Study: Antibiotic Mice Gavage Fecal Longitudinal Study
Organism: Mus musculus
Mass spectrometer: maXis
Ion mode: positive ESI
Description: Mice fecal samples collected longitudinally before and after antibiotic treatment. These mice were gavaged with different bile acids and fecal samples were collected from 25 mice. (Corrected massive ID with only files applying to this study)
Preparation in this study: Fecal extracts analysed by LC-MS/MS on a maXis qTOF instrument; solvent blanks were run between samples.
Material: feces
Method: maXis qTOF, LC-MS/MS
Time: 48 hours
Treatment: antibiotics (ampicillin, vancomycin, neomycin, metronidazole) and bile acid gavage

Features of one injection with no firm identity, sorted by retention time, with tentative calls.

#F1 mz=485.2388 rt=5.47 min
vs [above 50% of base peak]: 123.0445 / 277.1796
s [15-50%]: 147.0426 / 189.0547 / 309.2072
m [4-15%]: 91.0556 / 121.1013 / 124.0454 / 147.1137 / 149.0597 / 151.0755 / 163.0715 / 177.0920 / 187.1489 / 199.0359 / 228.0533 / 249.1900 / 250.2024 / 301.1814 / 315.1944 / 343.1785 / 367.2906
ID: Precursor loses C6H8O6 to 309.2072. Fragments with one fitting formula: 123.0445 C7H7O2+, 121.1013 C9H13+.

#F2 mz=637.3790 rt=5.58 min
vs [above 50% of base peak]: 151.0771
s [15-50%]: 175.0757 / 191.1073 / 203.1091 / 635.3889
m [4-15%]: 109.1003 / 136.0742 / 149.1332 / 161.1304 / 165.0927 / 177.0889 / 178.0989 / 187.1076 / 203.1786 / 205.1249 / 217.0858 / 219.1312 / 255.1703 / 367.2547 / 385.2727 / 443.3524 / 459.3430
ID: Fragments with one fitting formula: 149.1332 C11H17+, 109.1003 C8H13+.

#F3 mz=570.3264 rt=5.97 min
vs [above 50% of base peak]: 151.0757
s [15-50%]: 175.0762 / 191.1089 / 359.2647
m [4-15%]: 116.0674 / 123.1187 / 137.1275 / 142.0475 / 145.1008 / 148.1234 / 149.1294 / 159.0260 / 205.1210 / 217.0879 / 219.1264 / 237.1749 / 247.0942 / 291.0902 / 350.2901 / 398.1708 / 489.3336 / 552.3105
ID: Best ion formula, uncertain: C29H48NO10+.
Fragment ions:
- 145.1008 = C11H13+
- 151.0757 = C9H11O2+
- 175.0762 = C11H11O2+
- 205.1210 = C13H17O2+
- 350.2901 = C18H40NO5+
